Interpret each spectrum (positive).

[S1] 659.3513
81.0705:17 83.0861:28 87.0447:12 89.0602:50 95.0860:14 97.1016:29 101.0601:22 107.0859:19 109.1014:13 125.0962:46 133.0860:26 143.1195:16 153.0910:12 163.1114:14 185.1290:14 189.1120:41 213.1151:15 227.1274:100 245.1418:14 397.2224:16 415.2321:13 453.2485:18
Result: Small ions: 107.0859 C8H11+, 101.0601 C5H9O2+, 97.1016 C7H13+, 89.0602 C4H9O2+, 83.0861 C6H11+. Commonly read as 89.0602 (polyethylene glycol unit), though other structures fit. Observed at 296 s.

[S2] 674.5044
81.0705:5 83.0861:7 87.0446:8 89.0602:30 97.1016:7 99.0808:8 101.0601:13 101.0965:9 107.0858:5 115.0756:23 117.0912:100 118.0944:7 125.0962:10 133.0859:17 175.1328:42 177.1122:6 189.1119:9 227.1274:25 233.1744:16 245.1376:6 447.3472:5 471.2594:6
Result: Fragment formulas: 227.1274 C12H19O4+, 175.1328 C9H19O3+, 117.0912 C6H13O2+, 89.0602 C4H9O2+. [M+NH4]+ of C33H68O12; best candidate, uncertain: PPG (11), CC(O)COC(C)COC(C)COC(C)COC(C)COC(C)COC(C)COC(C)COC(C)COC(C)COC(C)CO. Class: Organooxygen compounds. Confidence 0.51. Observed at 294 s.
Candidates for C33H68O12 [M+NH4]+, with the chance of each: PPG (11), CC(O)COC(C)COC(C)COC(C)COC(C)COC(C)COC(C)COC(C)COC(C)COC(C)COC(C)CO (51%) | other (49%)

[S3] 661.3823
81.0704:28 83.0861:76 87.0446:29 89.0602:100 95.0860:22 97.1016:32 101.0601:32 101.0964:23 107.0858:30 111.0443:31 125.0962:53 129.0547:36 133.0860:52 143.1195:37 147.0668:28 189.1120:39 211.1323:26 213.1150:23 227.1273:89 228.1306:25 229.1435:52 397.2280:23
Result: Small ions: 129.0547 C6H9O3+, 101.0601 C5H9O2+, 97.1016 C7H13+, 89.0602 C4H9O2+, 83.0861 C6H11+. Commonly read as 89.0602 (polyethylene glycol unit), though other structures fit. Observed at 294 s.

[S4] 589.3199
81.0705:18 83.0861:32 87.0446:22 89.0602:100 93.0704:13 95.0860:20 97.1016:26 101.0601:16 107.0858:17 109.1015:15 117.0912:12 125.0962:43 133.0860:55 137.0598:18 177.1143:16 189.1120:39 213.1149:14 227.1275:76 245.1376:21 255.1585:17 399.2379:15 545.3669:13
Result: Best ion formula, uncertain: C29H49O12+. Observed at 293 s.

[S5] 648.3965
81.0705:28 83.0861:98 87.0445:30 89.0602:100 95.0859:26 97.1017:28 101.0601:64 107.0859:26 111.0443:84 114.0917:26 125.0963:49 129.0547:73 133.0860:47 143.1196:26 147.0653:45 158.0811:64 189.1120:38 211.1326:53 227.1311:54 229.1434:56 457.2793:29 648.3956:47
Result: Best ion formula, uncertain: C32H58NO12+. This scan alone may not settle the call. Confidence 0.83. Observed at 296 s.

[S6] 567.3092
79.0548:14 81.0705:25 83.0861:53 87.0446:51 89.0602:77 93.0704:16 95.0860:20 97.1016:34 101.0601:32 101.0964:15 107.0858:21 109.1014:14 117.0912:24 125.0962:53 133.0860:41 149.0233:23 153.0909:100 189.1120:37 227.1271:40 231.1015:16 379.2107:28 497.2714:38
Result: Small ions: 101.0601 C5H9O2+, 97.1016 C7H13+, 89.0602 C4H9O2+, 87.0446 C4H7O2+, 83.0861 C6H11+. Commonly read as 89.0602 (polyethylene glycol unit), though other structures fit. Observed at 296 s.

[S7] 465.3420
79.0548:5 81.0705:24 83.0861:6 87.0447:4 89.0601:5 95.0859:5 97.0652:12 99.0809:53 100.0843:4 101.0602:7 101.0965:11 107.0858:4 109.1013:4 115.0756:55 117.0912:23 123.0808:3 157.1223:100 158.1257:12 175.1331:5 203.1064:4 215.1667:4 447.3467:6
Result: Ion C24H49O8+, likely [M+H]+ of C24H48O8; structure open. Confidence 0.88. Observed at 295 s.
Candidates for C24H48O8 [M+H]+, with the chance of each: C=CCOCC(C)OCC(C)OCC(C)OCC(C)OCC(C)OCC(C)OCC(C)O (in silico) (16%) | CCC(C)(C)C(=O)OCC(C)OCC(C)OCC(C)OCC(C)OCC(C)OCC(C)O (3%) | other (81%)

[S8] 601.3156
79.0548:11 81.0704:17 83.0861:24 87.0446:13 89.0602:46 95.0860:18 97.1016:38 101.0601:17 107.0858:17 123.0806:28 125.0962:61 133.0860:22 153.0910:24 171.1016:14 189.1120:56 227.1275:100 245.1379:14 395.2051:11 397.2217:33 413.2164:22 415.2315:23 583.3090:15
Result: Small ions: 123.0806 C8H11O+, 97.1016 C7H13+, 95.0860 C7H11+, 89.0602 C4H9O2+, 83.0861 C6H11+. Commonly read as 89.0602 (polyethylene glycol unit), though other structures fit. Observed at 292 s.

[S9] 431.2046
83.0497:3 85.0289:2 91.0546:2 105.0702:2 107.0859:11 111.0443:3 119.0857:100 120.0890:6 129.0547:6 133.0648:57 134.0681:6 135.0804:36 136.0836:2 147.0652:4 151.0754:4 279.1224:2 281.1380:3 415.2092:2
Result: Best ion formula, uncertain: C24H31O7+. Confidence 0.58. Observed at 293 s.

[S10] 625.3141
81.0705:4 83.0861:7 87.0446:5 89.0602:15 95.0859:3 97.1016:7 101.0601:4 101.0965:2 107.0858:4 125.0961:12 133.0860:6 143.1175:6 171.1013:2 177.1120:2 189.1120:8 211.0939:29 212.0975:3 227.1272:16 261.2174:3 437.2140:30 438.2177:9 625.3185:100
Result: Small ions: 101.0601 C5H9O2+, 97.1016 C7H13+, 89.0602 C4H9O2+, 87.0446 C4H7O2+, 83.0861 C6H11+. Commonly read as 89.0602 (polyethylene glycol unit), though other structures fit. Observed at 293 s.

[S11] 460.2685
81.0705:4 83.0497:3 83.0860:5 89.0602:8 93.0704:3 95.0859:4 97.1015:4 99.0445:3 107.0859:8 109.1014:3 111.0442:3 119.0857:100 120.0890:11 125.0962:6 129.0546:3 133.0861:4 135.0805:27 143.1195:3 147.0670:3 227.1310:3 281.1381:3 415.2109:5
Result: Small ions: 119.0857 C9H11+, 107.0859 C8H11+, 89.0602 C4H9O2+. Ranked ion formulas (unconfirmed): C26H38NO6+ (score 0.68, explains 90%). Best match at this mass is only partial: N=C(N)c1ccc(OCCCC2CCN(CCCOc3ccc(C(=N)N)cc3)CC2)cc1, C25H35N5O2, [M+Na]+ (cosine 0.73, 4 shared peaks). Observed at 295 s.

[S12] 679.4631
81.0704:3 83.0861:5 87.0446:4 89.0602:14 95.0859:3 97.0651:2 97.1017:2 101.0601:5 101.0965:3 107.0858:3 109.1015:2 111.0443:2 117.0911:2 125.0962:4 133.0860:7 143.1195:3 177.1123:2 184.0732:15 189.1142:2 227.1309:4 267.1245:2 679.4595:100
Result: Small ions: 101.0601 C5H9O2+, 89.0602 C4H9O2+, 87.0446 C4H7O2+, 83.0861 C6H11+, 81.0704 C6H9+. Commonly read as 89.0602 (polyethylene glycol unit), though other structures fit. Observed at 294 s.

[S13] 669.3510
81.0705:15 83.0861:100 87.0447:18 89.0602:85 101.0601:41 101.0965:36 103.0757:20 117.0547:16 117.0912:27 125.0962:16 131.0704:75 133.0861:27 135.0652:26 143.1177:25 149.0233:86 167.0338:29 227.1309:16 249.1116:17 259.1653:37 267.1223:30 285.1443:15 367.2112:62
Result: Small ions: 117.0912 C6H13O2+, 101.0965 C6H13O+, 101.0601 C5H9O2+, 89.0602 C4H9O2+, 83.0861 C6H11+. Commonly read as 89.0602 (polyethylene glycol unit), though other structures fit. Observed at 294 s.

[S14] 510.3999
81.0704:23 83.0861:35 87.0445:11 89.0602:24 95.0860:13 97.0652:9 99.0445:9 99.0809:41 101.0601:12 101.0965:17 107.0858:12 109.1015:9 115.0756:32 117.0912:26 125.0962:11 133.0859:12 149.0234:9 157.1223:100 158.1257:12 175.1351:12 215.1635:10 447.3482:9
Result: Small ions: 117.0912 C6H13O2+, 115.0756 C6H11O2+, 99.0809 C6H11O+, 89.0602 C4H9O2+, 83.0861 C6H11+. Commonly read as 89.0602 (polyethylene glycol unit), though other structures fit. Ranked ion formulas (unconfirmed): C26H56NO8+ (score 0.52, explains 96%). Top candidate: [M+NH4]+ of C26H52O8. Observed at 294 s.

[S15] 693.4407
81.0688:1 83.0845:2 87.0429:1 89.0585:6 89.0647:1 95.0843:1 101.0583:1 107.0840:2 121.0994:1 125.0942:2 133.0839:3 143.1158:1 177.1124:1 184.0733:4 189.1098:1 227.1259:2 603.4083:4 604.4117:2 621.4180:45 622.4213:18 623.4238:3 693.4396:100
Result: Ion C33H66NaO13+, likely [M+Na]+ of C33H66O13; structure open. This ion alone may not settle the call. Confidence 0.90. Observed at 292 s.

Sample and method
Sample origin: Homo sapiens
MS platform: Q Exactive
Study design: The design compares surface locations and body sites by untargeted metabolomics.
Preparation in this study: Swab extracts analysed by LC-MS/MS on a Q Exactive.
Material: skin swab
Project: MS Human habitat Group 3
